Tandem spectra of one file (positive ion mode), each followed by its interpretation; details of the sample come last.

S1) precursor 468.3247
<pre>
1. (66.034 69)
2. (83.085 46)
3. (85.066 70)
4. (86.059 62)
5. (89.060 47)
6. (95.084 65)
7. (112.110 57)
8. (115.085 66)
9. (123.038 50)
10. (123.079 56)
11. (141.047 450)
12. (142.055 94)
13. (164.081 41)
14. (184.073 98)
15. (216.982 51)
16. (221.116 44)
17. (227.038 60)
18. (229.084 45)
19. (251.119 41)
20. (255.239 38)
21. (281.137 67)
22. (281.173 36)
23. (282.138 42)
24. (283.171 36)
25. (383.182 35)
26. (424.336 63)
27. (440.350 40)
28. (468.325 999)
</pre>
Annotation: Fragments with one fitting formula: 86.059 C4H8NO+, 83.085 C6H11+, 66.034 C4H4N+. Observed at 0.9 min.

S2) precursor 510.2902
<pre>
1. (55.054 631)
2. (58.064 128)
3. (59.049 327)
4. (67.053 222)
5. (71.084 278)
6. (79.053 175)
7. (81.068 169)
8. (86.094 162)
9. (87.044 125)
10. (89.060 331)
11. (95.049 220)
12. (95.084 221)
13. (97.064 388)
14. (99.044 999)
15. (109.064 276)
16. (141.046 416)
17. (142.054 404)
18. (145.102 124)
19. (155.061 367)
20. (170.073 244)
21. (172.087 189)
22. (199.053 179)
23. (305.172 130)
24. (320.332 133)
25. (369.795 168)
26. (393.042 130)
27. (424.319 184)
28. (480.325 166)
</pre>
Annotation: Fragments with one fitting formula: 99.044 C5H7O2+, 95.049 C6H7O+, 89.060 C4H9O2+, 59.049 C3H7O+, 55.054 C4H7+. Observed at 1.0 min.

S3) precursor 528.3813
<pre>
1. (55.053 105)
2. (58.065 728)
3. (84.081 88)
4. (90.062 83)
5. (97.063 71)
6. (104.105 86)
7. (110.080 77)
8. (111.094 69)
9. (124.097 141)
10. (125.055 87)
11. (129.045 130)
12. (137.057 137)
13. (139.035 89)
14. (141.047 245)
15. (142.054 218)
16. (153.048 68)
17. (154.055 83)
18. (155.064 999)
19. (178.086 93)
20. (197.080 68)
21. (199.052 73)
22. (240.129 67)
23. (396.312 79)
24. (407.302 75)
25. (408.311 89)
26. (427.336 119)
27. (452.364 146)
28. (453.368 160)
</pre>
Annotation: Fragments with one fitting formula: 84.081 C5H10N+, 58.065 C3H8N+. Observed at 1.0 min.

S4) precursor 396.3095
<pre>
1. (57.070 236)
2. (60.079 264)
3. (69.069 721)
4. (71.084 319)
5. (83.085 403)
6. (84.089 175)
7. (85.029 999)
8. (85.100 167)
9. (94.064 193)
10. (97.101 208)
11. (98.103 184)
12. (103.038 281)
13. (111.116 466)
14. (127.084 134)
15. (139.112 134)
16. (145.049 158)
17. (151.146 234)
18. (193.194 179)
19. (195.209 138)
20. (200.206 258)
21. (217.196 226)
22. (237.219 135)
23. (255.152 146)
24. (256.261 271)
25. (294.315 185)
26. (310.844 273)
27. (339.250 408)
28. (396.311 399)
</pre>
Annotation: Ion formula probably C23H42NO4+. Observed at 1.5 min.

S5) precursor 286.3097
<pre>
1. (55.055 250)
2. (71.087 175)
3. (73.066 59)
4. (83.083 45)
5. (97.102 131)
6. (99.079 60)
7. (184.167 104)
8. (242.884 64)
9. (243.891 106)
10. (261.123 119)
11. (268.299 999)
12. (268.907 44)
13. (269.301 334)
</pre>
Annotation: Losses from the precursor: H2O to 268.299. Likely formula C18H39NO ([M+H]+, ion C18H40NO+). A better scan would help confirm this. Observed at 2.0 min.

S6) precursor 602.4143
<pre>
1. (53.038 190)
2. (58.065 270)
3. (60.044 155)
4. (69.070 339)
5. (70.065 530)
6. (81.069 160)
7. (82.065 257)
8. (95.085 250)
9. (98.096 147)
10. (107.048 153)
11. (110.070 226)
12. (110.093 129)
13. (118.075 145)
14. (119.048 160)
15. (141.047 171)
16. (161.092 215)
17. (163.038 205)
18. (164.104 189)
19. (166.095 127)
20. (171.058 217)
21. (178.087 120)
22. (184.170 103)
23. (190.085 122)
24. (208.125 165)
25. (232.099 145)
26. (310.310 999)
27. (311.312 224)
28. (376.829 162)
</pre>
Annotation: Fragments with one fitting formula: 95.085 C7H11+, 82.065 C5H8N+, 70.065 C4H8N+, 69.070 C5H9+, 58.065 C3H8N+. Observed at 2.2 min.

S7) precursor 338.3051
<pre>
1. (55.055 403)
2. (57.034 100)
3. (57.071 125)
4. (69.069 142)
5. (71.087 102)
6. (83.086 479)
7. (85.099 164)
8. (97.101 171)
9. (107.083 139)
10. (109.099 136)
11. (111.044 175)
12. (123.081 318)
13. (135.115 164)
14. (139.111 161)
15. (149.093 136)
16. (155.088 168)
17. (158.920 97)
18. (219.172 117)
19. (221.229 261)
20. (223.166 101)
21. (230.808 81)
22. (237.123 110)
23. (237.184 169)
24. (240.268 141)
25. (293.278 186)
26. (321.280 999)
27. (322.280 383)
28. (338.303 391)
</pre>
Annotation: Ion formula probably C21H40NO2+. Observed at 2.4 min.

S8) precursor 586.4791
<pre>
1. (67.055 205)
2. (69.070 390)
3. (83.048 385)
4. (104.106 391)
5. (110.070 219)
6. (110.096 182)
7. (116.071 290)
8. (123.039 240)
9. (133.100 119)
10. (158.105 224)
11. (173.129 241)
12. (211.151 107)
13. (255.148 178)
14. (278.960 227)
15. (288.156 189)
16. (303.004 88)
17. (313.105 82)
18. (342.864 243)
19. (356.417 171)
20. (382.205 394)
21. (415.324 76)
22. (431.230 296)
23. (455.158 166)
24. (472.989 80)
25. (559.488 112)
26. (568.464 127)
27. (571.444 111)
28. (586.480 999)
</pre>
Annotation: Fragments with one fitting formula: 133.100 C10H13+, 110.096 C7H12N+, 110.070 C5H8N3+, 104.106 C5H14NO+, 69.070 C5H9+. Observed at 2.5 min.

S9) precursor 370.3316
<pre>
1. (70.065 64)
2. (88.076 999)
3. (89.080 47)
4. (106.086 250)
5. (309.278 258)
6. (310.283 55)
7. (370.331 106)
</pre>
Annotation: Probably FA 18:1 amide of diethanolamine, C22H43NO3, as [M+H]+. Observed at 2.9 min.

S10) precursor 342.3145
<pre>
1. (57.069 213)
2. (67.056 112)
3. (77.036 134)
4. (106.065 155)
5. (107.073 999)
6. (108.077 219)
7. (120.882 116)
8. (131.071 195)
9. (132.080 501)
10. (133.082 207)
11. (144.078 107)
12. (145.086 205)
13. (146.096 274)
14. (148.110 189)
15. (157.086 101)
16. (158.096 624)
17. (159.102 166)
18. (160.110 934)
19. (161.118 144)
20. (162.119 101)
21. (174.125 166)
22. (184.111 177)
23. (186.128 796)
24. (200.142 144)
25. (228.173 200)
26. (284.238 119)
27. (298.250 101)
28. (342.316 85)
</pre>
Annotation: Fragments with one fitting formula: 158.096 C11H12N+, 146.096 C10H12N+, 132.080 C9H10N+, 106.065 C7H8N+, 57.069 C4H9+. Observed at 3.1 min.

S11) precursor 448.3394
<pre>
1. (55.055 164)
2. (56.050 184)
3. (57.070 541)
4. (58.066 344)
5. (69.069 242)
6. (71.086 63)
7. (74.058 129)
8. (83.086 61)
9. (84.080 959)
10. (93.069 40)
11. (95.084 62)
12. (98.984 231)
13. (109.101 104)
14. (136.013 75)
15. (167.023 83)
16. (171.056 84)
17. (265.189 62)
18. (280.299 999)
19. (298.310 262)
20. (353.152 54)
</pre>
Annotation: A weak lead: CAR 18:1, C25H47NO4, [M+Na]+. A better scan would help confirm this. Observed at 3.4 min.

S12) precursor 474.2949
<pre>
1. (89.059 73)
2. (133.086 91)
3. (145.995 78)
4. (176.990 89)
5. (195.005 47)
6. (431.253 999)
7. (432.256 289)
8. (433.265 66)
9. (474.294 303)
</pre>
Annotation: A weak lead: LPE O-17:1, C22H46NO6P, [M+Na]+. Observed at 3.8 min.

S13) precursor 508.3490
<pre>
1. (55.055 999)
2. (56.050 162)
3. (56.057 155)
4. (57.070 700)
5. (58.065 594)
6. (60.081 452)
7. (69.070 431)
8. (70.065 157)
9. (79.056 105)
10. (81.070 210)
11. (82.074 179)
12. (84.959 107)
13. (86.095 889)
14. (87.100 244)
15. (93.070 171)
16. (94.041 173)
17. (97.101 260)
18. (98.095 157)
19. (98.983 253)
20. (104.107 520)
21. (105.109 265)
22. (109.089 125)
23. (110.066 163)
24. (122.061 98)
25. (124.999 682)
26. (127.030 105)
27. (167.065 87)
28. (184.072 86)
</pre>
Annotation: Fragments with one fitting formula: 104.107 C5H14NO+, 86.095 C5H12N+, 58.065 C3H8N+, 57.070 C4H9+, 55.055 C4H7+. Candidate ion formulas, none certain: C25H50NO9+, score 0.36. Observed at 3.9 min.

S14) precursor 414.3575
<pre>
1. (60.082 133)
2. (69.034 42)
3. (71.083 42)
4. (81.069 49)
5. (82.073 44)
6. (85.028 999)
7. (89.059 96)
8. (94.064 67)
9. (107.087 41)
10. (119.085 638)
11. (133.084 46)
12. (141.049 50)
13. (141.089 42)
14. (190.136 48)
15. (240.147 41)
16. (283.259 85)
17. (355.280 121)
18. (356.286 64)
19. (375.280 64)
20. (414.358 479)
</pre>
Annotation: Composition C24H48NO4+; not identified further. Likely class: Fatty Acyls. A better scan would help confirm this. Observed at 3.9 min.

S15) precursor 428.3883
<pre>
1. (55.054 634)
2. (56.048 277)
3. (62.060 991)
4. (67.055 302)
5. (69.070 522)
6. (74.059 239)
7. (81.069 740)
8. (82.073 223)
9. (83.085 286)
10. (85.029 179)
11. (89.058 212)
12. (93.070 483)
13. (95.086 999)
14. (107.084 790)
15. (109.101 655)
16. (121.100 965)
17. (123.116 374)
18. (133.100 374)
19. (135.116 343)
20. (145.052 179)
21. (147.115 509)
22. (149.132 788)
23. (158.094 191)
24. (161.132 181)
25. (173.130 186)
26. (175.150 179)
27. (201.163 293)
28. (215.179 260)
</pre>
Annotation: Ion formula probably C29H50NO+. Observed at 4.0 min.
Possible structures for C29H49NO [M+H]+ (probability): CC(=O)NC1CCC2(C)C(=CCC3C2CCC2(C)C(C(C)CCCC(C)C)CCC32)C1: 0.15; CC1CCC2(C)CCC3(C)C(=CCC4C5(C)CCC(O)C(C)(N)C5CCC43C)C2C1C: 0.06; none of these: 0.79

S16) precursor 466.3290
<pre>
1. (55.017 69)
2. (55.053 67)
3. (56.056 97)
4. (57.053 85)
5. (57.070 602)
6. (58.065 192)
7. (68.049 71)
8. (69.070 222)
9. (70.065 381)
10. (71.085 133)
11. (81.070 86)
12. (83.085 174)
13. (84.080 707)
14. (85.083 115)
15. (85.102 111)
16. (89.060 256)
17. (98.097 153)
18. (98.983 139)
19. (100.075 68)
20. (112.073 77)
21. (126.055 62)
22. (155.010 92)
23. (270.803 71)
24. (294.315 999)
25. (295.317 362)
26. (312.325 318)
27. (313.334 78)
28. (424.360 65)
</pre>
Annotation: Fragment formulas: 312.325 C20H42NO+, 294.315 C20H40N+, 84.080 C5H10N+, 70.065 C4H8N+, 69.070 C5H9+, 57.070 C4H9+. Probably LPE O-18:1, C23H48NO6P, as [M+H]+. Observed at 4.1 min.

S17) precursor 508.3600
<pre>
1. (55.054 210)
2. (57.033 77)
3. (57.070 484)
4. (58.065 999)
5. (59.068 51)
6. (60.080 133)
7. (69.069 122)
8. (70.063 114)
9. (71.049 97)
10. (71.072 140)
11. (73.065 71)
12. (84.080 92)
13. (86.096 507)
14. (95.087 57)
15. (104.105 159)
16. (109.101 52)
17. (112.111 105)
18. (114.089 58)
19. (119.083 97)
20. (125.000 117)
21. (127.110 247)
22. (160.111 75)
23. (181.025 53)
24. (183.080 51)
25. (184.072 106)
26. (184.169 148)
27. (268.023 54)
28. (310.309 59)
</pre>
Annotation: Fragments with one fitting formula: 86.096 C5H12N+, 60.080 C3H10N+, 58.065 C3H8N+, 57.070 C4H9+, 55.054 C4H7+. Observed at 4.1 min.

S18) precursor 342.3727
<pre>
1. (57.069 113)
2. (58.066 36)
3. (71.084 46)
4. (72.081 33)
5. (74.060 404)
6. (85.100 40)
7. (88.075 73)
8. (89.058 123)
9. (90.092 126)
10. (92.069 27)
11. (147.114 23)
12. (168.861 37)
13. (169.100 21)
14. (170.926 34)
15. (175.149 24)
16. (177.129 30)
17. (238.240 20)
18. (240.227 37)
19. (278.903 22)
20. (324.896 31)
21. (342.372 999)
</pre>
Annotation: Ion formula probably C22H48NO+. A better scan would help confirm this. Observed at 4.3 min.
Possible structures for C22H47NO [M+H]+ (probability): 2-(didecylamino)ethanol, CCCCCCCCCCN(CCO)CCCCCCCCCC: 0.25; none of these: 0.75

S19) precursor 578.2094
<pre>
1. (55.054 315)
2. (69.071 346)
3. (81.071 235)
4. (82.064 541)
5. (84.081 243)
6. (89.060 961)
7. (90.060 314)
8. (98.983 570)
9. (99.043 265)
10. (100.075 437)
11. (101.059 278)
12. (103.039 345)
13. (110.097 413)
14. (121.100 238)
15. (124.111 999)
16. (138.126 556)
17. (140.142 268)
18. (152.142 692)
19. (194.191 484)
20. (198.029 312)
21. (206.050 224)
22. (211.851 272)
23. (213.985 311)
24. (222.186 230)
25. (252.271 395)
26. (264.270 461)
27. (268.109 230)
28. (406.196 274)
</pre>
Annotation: Fragments with one fitting formula: 152.142 C10H18N+, 138.126 C9H16N+, 103.039 C4H7O3+, 89.060 C4H9O2+, 82.064 C5H8N+. Observed at 4.3 min.

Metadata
Source: Tunicata
Acquired on: 6545 Q-TOF LC/MS
Preparation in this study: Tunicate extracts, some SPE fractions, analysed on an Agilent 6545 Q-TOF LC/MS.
Material: tunicate
Method: Agilent 6545 Q-TOF LC/MS
Title: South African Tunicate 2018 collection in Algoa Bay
